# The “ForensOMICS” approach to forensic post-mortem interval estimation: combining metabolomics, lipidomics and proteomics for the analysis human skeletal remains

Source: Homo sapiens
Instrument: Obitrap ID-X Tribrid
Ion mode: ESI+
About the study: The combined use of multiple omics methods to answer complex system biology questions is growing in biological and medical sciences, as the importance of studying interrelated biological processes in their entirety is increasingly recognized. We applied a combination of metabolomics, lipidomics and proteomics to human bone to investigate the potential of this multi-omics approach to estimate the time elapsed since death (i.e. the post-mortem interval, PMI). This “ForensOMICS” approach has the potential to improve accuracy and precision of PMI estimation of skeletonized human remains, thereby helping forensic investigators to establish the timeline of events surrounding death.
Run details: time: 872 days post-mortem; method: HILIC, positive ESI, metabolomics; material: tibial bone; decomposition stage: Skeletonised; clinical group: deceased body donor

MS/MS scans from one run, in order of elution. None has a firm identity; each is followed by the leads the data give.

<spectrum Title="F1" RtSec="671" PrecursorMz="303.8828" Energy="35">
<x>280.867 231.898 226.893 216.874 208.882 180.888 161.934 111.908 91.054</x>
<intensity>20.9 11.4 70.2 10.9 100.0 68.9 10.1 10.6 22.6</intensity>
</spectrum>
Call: Likely inorganic or metal-containing ion.

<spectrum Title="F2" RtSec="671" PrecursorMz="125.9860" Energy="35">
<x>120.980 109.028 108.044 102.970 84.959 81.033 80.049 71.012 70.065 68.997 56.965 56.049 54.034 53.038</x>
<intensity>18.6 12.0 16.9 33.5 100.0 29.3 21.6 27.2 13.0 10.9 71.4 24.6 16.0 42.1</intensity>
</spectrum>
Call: Formula: undetermined. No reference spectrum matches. The spectrum may be mixed.

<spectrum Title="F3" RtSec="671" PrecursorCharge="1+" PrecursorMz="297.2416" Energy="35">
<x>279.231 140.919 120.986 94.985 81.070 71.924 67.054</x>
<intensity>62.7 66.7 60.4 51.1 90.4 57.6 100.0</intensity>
<assignment>"C18H31O2+" "" "" "" "C6H9+" "" "C5H7+"</assignment>
</spectrum>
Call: Tentatively the lipid FA 18:2;O (C18H32O3, [M+H]+).

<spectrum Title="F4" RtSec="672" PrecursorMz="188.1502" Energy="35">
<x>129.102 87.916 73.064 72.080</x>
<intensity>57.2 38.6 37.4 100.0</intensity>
<assignment>"C6H13N2O+" "" "C4H9O+" "C4H10N+"</assignment>
</spectrum>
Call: Ion formula probably C7H18N5O+.
Candidates for C7H17N5O [M+H]+, with the chance of each: N=C(N)NCCCCNC(=O)CN (in silico) (7%) | 2-[1-(1,4,5-oxadiazepan-4-yl)ethyl]guanidine, CC(N=C(N)N)N1CCOCCN1 (3%) | none of these (90%)

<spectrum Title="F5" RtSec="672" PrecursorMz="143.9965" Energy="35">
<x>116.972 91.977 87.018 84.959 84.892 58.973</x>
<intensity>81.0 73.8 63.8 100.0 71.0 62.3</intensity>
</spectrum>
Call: Likely inorganic or metal-containing ion.

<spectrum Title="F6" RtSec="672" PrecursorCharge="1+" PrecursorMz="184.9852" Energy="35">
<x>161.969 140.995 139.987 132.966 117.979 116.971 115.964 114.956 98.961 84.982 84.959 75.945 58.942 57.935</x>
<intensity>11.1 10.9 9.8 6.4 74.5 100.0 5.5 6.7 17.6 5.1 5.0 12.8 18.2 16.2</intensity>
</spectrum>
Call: Likely inorganic or metal-containing ion.

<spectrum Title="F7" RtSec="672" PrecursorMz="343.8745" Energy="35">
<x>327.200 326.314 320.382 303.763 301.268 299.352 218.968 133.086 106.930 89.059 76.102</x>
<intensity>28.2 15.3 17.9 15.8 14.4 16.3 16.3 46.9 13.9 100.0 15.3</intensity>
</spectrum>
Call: Formula: undetermined. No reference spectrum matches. The spectrum may be mixed.

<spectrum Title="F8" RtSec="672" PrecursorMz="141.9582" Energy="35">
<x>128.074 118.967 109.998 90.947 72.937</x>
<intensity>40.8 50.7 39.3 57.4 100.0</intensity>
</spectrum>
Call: Likely inorganic or metal-containing ion.

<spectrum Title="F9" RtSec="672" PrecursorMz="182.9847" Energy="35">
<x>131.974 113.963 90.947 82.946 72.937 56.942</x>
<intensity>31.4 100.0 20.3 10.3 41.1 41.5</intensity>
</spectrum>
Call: Likely inorganic or metal-containing ion. The spectrum may be mixed.

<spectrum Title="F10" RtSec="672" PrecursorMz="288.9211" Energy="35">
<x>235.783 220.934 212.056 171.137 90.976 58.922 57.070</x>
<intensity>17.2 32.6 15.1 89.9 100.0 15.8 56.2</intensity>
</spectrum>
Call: Formula: undetermined. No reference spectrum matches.

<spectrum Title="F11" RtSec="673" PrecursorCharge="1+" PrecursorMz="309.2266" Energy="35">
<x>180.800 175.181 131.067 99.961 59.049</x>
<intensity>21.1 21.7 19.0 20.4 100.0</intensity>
<assignment>"" "" "" "" "C3H7O+"</assignment>
</spectrum>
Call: Likely PPG (5), CC(O)COC(C)COC(C)COC(C)COC(C)CO (C15H32O6, [M+H]+). Class: Organooxygen compounds. This scan alone may not settle the call.
Candidates for C15H32O6 [M+H]+, with the chance of each: PPG (5), CC(O)COC(C)COC(C)COC(C)COC(C)CO (76%) | CC(O)COC(C)COCC(C)OCC(C)OCC(C)O (4%) | none of these (20%)

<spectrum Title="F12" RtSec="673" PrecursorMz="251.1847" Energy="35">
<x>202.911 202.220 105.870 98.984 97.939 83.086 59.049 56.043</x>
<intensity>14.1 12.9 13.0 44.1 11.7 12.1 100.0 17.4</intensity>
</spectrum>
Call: Ion formula probably C12H27O5+. This scan alone may not settle the call. Some main peaks are unassigned, so the spectrum may be mixed. The spectrum may be mixed.

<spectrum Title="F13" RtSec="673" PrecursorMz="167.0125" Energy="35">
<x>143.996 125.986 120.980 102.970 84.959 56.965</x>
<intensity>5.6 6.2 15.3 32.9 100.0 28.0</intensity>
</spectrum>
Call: Reads as calcium adduct ion (CaC5H7N2O2+).

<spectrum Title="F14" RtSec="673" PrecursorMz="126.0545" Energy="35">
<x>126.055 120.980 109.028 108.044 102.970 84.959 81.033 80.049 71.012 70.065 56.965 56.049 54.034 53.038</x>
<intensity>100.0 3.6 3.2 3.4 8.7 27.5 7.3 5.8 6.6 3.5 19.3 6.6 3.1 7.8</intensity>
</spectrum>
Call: C6H8NO2+; most likely C6H7NO2 as [M+H]+. No structure assigned.

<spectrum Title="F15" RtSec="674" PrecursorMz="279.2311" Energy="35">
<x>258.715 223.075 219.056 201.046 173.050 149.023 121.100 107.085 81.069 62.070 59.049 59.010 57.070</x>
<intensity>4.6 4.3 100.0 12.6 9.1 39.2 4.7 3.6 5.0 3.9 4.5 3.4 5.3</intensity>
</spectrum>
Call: The ion is C18H31O2+. Another ion of the same compound would help confirm this. The spectrum may be mixed.
